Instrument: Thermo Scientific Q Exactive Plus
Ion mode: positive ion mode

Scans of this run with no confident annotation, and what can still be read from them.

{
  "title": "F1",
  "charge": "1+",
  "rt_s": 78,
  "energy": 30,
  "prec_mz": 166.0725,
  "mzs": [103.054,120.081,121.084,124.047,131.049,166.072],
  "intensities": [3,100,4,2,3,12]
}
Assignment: Tentative composition C6H8N5O+. Much of the strong signal is not assigned to this ion. The spectrum may be mixed.

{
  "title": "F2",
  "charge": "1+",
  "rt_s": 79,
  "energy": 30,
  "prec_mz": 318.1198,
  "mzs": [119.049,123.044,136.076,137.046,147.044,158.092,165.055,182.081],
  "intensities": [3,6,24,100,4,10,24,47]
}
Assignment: Formula candidates: C14H16N5O4+, score 0.87. Top candidate: [M+H]+ of C14H15N5O4. Assuming C14H16N5O4+: peaks explained: 182.081 C9H12NO3+, 165.055 C9H9O3+, 158.092 C6H12N3O2+, 147.044 C9H7O2+, 137.046 C5H5N4O+, 136.076 C8H10NO+, 123.044 C7H7O2+.

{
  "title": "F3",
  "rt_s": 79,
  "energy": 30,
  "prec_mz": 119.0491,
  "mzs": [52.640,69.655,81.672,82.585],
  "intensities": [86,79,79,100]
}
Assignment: The ion is C8H7O+. May be an in-source fragment. Much of the strong signal is not assigned to this ion.

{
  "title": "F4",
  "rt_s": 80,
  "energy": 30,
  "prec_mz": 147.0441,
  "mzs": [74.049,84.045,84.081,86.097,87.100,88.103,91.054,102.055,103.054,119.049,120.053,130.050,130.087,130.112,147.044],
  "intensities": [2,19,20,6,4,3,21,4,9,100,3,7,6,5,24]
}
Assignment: Losses from the precursor: CO to 119.049. Low-mass fragments fit 103.054 C8H7+, 91.054 C7H7+, 84.081 C5H10N+, 84.045 C4H6NO+.

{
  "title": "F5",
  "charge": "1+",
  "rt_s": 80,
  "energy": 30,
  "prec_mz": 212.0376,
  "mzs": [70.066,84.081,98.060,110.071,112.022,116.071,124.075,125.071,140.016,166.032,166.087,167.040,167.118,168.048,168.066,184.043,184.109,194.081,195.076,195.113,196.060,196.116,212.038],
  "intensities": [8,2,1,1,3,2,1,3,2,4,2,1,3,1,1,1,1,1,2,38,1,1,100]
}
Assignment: Tentative composition C9H10NO3S+. The call may need more than this one scan.

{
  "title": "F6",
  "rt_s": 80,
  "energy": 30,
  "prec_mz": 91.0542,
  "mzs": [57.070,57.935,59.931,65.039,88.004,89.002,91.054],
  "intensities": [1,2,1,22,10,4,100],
  "ann": ["","","","C5H5+ (C2H2 lost)","","","C7H7+ precursor"]
}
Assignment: Tentative composition C7H7+. Estimated probability 0.87.

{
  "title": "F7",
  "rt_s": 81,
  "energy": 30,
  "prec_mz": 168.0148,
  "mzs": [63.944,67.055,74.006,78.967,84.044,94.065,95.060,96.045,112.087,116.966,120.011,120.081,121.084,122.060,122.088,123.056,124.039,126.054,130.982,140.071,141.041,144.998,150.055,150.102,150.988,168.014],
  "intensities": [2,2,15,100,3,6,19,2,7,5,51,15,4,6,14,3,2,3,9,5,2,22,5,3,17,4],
  "ann": ["","","C2H4NS+ (C2H6O2S lost)","CH3S2+ (C3H7NO2 lost)","","","","","","","C3H6NO2S+ (CH4S lost)","","","","","","","","","","","","","","C4H7O2S2+ (NH3 lost)","C4H10NO2S2+ precursor"]
}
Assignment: C4H10NO2S2+; most likely C4H9NO2S2 as [M+H]+. No structure assigned. The call may need more than this one scan. Estimated probability 0.70.
Candidates for C4H9NO2S2 [M+H]+, with the chance of each: S-Methylthiocysteine, CSSCC(N)C(=O)O, p=0.52 | something else, p=0.48

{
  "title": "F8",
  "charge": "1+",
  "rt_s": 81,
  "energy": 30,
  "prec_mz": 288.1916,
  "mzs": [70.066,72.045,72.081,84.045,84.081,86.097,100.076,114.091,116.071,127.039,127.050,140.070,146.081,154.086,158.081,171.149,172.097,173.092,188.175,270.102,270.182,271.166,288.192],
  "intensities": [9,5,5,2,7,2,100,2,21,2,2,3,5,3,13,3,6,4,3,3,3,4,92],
  "ann": ["C4H8N+","C3H6NO+","C4H10N+","","C5H10N+","","C5H10NO+ (*CCCNC(C)=O)","","C5H10NO2+ (C8H16N2O2 lost)","","","","C6H12NO3+ (*CCNC(=O)CCC(=O)O)","","C7H12NO3+ (*CCCNC(=O)CCC(=O)O)","","C8H14NO3+ (*CCCCNC(=O)CCC(=O)O)","","","","","C13H23N2O4+ (NH3 lost)","C13H26N3O4+ precursor"]
}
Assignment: [M+H]+ of C13H25N3O4, probably N1-acetyl,N8-succinylspermidine, CC(=O)NCCCNCCCCNC(=O)CCC(=O)O. Estimated probability 0.71.
Candidates for C13H25N3O4 [M+H]+, with the chance of each: N1-acetyl,N8-succinylspermidine, CC(=O)NCCCNCCCCNC(=O)CCC(=O)O, p=0.71 | N1-succinyl,N8-acetylspermidine, CC(=O)NCCCCNCCCNC(=O)CCC(=O)O, p=0.06 | something else, p=0.23

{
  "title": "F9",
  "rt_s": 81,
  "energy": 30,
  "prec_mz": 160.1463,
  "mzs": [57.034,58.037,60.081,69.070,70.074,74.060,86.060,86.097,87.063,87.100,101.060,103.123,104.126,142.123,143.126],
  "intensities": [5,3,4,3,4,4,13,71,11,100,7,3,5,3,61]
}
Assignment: Low-mass fragments fit 86.097 C5H12N+, 86.060 C4H8NO+. The spectrum may be mixed.

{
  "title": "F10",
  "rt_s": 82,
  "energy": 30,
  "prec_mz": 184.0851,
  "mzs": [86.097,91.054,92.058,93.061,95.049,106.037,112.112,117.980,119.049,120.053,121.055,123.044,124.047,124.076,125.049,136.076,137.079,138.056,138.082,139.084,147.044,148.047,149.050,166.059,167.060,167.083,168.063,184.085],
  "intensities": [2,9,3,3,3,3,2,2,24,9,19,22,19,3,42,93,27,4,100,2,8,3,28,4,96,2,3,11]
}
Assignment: Low-mass fragments fit 136.076 C8H10NO+, 123.044 C7H7O2+, 91.054 C7H7+.

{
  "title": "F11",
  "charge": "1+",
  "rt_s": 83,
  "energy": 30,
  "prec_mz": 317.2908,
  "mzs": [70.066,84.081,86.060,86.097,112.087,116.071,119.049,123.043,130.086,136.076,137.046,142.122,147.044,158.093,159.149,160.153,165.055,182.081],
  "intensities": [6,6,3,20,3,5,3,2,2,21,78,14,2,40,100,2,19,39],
  "ann": ["C4H8N+","C5H10N+","","C5H12N+ (*CCCCCN)","","C5H10NO2+","","","","C8H10NO+ (C8H27N3O lost)","","C8H16NO+ (*CCCCCNC(=O)CC)","","C6H12N3O2+ (C10H25N lost)","C8H19N2O+ (C8H18N2O lost)","","",""]
}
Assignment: [2M+H]+ of C8H18N2O, probably C3:0 Cadaverine, CCC(=O)NCCCCCN. Class: Carboxylic acids and derivatives. Another ion of the same compound would help confirm this. Estimated probability 0.88.

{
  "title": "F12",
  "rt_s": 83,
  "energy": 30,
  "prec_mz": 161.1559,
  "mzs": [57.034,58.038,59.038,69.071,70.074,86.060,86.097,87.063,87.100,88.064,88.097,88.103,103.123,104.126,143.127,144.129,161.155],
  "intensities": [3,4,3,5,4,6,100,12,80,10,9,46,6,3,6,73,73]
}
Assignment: The ion is C8H19N2O+. What was isolated is the M+2 isotope of that ion.

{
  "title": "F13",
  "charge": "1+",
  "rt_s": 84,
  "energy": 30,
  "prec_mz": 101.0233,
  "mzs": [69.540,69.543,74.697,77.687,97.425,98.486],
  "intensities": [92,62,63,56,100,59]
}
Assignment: Tentative composition C4H5O3+. May be an in-source fragment. Much of the strong signal is not assigned to this ion.

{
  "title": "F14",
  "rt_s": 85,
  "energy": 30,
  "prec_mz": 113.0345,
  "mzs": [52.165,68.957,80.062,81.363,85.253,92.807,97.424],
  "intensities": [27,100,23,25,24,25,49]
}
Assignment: The ion is C4H5N2O2+. A better scan would help confirm this. Much of the strong signal is not assigned to this ion.

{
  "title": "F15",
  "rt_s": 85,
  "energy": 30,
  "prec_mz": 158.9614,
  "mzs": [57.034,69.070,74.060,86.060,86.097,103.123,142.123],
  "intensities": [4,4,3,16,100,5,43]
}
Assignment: Likely inorganic or metal-containing ion. A better scan would help confirm this. Estimated probability 0.78. The spectrum may be mixed.

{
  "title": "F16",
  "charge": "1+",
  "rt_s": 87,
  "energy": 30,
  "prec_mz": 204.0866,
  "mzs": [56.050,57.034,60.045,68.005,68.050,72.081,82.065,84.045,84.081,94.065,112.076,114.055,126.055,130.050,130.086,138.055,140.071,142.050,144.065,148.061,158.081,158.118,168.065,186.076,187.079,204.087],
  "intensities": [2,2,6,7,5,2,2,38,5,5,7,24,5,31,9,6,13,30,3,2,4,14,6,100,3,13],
  "ann": ["","","C2H6NO+ (C6H8O4 lost)","","C4H6N+ (C4H8O5 lost)","","","C4H6NO+ (C4H8O4 lost)","C5H10N+ (C3H4O5 lost)","C6H8N+ (C2H6O5 lost)","C6H10NO+ (C2H4O4 lost)","C5H8NO2+ (C3H6O3 lost)","C6H8NO2+ (C2H6O3 lost)","C5H8NO3+ (C3H6O2 lost)","C6H12NO2+ (C2H2O3 lost)","C7H8NO2+ (CH6O3 lost)","C7H10NO2+ (CH2O2 + H2O lost)","C6H8NO3+ (C2H6O2 lost)","","","","","C8H10NO3+ (2 H2O lost)","C8H12NO4+ (H2O lost)","","C8H14NO5+ precursor"]
}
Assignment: C8H14NO5+; most likely C8H13NO5 as [M+H]+. No structure assigned. Class: Carboxylic acids and derivatives. Estimated probability 0.84.
